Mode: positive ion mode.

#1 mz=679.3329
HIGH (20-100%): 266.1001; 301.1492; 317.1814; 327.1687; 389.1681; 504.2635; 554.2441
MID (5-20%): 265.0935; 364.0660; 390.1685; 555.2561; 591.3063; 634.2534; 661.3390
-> No annotation.

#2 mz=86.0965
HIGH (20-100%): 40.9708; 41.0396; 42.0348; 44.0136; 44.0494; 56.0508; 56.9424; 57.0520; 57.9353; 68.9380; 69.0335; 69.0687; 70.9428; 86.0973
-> C5H12N+; most likely C5H11N as [M+H]+. No structure assigned.

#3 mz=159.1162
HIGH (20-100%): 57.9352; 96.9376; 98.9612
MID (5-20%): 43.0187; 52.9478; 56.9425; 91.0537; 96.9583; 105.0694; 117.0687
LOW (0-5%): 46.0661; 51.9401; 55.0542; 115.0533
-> Neutral losses: C3H6 to 117.0687. Small ions: 105.0694 C8H9+, 91.0537 C7H7+.

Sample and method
Source: Homo sapiens
Acquired on: 6545 Q-TOF LC/MS
Data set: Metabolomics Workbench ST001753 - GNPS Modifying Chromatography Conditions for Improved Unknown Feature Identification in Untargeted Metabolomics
